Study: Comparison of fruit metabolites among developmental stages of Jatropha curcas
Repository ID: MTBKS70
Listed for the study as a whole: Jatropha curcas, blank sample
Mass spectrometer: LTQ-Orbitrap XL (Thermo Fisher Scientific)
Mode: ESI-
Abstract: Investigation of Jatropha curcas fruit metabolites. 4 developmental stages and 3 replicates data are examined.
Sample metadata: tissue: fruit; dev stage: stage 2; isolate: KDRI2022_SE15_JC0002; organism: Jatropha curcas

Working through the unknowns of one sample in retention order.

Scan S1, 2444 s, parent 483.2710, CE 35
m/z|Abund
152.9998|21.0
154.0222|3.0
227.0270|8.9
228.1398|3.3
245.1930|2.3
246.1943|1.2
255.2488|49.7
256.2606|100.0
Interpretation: Best ion formula, uncertain: C22H44O9P-. This scan alone may not settle the call. Some main peaks are unassigned, so the spectrum may be mixed.

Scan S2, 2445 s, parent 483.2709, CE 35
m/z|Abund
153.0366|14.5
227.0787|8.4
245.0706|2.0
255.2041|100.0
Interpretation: Best ion formula, uncertain: C22H44O9P-. This scan alone may not settle the call. Some main peaks are unassigned, so the spectrum may be mixed.

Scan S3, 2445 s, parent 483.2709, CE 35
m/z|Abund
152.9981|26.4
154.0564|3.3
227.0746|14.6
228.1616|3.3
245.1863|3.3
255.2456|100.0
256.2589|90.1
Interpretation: Best ion formula, uncertain: C22H44O9P-. This scan alone may not settle the call. Some main peaks are unassigned, so the spectrum may be mixed.

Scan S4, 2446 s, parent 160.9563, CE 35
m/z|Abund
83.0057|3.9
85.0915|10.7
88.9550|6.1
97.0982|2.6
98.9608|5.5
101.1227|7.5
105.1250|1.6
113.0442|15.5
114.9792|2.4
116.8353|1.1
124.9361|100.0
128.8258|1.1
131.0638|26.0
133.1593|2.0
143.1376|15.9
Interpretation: Best ion formula, uncertain: C6H3Cl2O-. This scan alone may not settle the call.

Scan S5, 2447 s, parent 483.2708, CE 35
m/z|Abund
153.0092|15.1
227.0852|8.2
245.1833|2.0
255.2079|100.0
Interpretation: Best ion formula, uncertain: C22H44O9P-. This scan alone may not settle the call. Some main peaks are unassigned, so the spectrum may be mixed.

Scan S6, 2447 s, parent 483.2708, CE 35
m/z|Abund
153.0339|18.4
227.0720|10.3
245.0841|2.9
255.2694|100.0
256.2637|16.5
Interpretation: Tentatively the lipid LPG 16:0 (C22H45O9P, [M-H]-). This scan alone may not settle the call.
Assigned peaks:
227.0720: C14H11O3-
255.2694: C17H35O-

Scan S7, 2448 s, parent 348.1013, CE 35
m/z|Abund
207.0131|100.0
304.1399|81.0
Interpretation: [M-H]- of C16H19N3O4S; a weak lead is Ampicillin, CC1(C)SC2C(NC(=O)C(N)c3ccccc3)C(=O)N2C1C(=O)O or something close to it. This scan alone may not settle the call.
Candidates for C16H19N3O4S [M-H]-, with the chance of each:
Ampicillin, CC1(C)SC2C(NC(=O)C(N)c3ccccc3)C(=O)N2C1C(=O)O, p=0.68
Penicillin T, CC1(C)SC2C(NC(=O)Cc3ccc(N)cc3)C(=O)N2C1C(=O)O, p=0.03
none of these, p=0.29
Assigned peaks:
207.0131: C10H7O3S-

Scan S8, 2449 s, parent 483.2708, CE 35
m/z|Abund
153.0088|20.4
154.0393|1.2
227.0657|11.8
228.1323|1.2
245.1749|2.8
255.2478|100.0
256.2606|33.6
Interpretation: Best ion formula, uncertain: C22H44O9P-. This scan alone may not settle the call. Some main peaks are unassigned, so the spectrum may be mixed.

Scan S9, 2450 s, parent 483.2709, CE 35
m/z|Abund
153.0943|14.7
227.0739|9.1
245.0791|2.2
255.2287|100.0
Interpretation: Best ion formula, uncertain: C22H44O9P-. This scan alone may not settle the call. Some main peaks are unassigned, so the spectrum may be mixed.

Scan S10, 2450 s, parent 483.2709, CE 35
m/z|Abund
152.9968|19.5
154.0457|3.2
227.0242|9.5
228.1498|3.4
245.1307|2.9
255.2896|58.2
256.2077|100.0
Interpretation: Best ion formula, uncertain: C22H44O9P-. This scan alone may not settle the call. Some main peaks are unassigned, so the spectrum may be mixed.

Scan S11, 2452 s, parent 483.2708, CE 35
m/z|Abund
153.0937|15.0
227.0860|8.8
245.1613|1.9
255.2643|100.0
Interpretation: Best ion formula, uncertain: C22H44O9P-. This scan alone may not settle the call. Some main peaks are unassigned, so the spectrum may be mixed.

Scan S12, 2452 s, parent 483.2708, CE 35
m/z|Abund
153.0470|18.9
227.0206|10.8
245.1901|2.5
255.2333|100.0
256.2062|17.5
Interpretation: Tentatively the lipid LPG 16:0 (C22H45O9P, [M-H]-).
Assigned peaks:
255.2333: C16H31O2-

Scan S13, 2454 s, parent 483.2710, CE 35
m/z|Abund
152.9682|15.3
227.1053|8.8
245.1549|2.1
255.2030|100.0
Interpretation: Best ion formula, uncertain: C22H44O9P-. This scan alone may not settle the call. Some main peaks are unassigned, so the spectrum may be mixed.

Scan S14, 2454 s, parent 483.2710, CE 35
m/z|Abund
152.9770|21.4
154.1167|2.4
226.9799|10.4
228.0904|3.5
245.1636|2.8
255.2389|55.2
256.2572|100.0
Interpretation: Best ion formula, uncertain: C22H44O9P-. This scan alone may not settle the call. Some main peaks are unassigned, so the spectrum may be mixed.

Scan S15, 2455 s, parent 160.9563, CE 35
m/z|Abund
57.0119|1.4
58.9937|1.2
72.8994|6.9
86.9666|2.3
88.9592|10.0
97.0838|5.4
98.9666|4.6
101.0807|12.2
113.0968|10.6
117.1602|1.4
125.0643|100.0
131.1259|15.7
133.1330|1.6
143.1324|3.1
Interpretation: Best ion formula, uncertain: C6H3Cl2O-. This scan alone may not settle the call. Some main peaks are unassigned, so the spectrum may be mixed.

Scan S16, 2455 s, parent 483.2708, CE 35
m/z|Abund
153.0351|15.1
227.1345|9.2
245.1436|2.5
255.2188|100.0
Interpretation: Best ion formula, uncertain: C22H44O9P-. This scan alone may not settle the call. Some main peaks are unassigned, so the spectrum may be mixed.

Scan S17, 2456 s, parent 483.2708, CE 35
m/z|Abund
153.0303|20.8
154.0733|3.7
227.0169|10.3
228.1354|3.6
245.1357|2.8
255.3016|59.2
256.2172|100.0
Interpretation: Tentatively the lipid LPG 16:0 (C22H45O9P, [M-H]-). This scan alone may not settle the call.

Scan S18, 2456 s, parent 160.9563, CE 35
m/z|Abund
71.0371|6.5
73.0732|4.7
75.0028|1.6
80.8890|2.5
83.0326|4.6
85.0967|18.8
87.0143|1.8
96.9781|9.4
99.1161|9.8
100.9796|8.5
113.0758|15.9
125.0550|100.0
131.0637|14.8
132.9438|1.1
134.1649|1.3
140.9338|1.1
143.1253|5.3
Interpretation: The ion is C6H3Cl2O-. Possibly formed in the source. Some main peaks are unassigned, so the spectrum may be mixed.

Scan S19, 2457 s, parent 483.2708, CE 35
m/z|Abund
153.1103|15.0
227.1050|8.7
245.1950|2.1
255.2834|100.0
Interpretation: Best ion formula, uncertain: C22H44O9P-. This scan alone may not settle the call. Some main peaks are unassigned, so the spectrum may be mixed.

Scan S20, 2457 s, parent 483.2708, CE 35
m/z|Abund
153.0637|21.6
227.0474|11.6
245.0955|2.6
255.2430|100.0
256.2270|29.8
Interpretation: Best ion formula, uncertain: C22H44O9P-. This scan alone may not settle the call. Some main peaks are unassigned, so the spectrum may be mixed.

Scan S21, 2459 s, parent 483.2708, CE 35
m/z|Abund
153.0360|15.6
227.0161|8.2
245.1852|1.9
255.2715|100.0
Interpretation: Tentatively the lipid LPG 16:0 (C22H45O9P, [M-H]-). This scan alone may not settle the call.
Assigned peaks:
255.2715: C17H35O-

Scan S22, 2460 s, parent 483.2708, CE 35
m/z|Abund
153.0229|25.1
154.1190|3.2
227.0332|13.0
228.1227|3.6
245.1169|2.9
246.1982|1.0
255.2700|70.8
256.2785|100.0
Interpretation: Tentatively the lipid LPG 16:0 (C22H45O9P, [M-H]-). This scan alone may not settle the call.
Assigned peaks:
255.2700: C17H35O-

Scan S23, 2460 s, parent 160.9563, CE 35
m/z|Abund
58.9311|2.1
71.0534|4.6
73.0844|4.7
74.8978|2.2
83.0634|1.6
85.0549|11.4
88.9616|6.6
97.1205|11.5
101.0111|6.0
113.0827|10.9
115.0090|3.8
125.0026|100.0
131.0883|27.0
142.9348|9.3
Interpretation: The ion is C6H3Cl2O-. Possibly formed in the source. Some main peaks are unassigned, so the spectrum may be mixed.

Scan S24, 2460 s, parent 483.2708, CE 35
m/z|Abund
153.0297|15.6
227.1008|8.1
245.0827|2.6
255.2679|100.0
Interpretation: Tentatively the lipid LPG 16:0 (C22H45O9P, [M-H]-). This scan alone may not settle the call.
Assigned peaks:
255.2679: C17H35O-

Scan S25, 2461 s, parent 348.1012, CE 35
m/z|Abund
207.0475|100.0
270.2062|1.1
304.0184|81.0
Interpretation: [M-H]- of C16H19N3O4S; a weak lead is Ampicillin, CC1(C)SC2C(NC(=O)C(N)c3ccccc3)C(=O)N2C1C(=O)O or something close to it. This scan alone may not settle the call.
Candidates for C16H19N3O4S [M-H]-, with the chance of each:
Ampicillin, CC1(C)SC2C(NC(=O)C(N)c3ccccc3)C(=O)N2C1C(=O)O, p=0.68
Penicillin T, CC1(C)SC2C(NC(=O)Cc3ccc(N)cc3)C(=O)N2C1C(=O)O, p=0.03
none of these, p=0.29
Assigned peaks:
207.0475: C11H11O2S-
